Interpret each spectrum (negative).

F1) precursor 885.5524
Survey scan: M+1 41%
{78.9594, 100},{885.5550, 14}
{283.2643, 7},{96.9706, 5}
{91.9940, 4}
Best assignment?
Probably PI 38:4, C47H83O13P, as [M-H]-. It comes off at 394 s. Energy setting: 53.
Fragment ions: 78.9594 = O3P-; 96.9706 = H2O4P-; 283.2643 = C18H35O2-; 885.5550 = precursor

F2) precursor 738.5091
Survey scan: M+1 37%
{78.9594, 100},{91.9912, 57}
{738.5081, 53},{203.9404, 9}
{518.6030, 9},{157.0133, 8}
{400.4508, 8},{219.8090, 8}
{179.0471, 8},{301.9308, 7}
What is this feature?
Best ion formula, uncertain: C41H73NO8P-. This scan alone may not settle the call. It comes off at 398 s. Energy setting: 53.
Fragment ions: 78.9594 = O3P-; 179.0471 = C6H12O4P-; 738.5081 = precursor

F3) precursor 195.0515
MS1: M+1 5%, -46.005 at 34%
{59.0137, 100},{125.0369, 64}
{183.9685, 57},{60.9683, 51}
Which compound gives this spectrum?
Best ion formula, uncertain: C6H11O7-. This scan alone may not settle the call. Much of the strong signal is not assigned to this ion. It comes off at 401 s. Energy setting: 53.

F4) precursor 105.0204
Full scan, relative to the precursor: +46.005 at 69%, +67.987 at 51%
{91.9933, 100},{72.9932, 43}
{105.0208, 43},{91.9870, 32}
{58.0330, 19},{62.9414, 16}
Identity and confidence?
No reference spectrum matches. No confident formula. Losses from the precursor: CH4O to 72.9932. By mass alone: 72.9932 C2HO3-. It comes off at 401 s. Energy setting: 53.

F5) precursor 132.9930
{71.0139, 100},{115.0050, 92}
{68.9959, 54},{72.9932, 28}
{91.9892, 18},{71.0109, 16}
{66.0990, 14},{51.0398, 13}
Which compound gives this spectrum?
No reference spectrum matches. No confident formula. By mass alone: 71.0139 C3H3O2-. The spectrum may be mixed. It comes off at 401 s. Energy setting: 53.

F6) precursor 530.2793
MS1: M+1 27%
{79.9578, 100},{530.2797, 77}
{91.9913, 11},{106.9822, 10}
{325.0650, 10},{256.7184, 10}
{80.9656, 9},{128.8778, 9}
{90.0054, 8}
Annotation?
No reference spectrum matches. Tentative formulas, best first: C26H44NO8S- 0.13. It comes off at 408 s. Energy setting: 53.

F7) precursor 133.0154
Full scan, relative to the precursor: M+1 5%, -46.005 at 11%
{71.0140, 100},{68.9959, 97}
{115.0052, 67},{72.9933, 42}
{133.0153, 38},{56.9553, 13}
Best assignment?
Best ion formula, uncertain: C5HN4O-. This scan alone may not settle the call. Much of the strong signal is not assigned to this ion. It comes off at 410 s. Energy setting: 53.

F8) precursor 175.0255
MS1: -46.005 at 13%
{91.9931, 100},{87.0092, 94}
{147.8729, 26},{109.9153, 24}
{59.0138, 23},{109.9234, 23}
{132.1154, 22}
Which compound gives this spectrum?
Possibly a dimer of the ion at 87.0092. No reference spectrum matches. No confident formula. By mass alone: 87.0092 C3H3O3-, 59.0138 C2H3O2-. It comes off at 411 s. Energy setting: 53.

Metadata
Organism or sample type: Mus musculus
MS platform: Thermo Q Exactive Orbitrap
Material: duodenum intestinal content
Dose: 3 µg per mouse
Time: 4 h after injection
Treatment: intracerebroventricular leptin
Sample metadata: chromatography: HILIC; Merck SeQuant ZIC-HILIC (150 x 2.1 mm, 5 µm); treatment group: Leptin
Data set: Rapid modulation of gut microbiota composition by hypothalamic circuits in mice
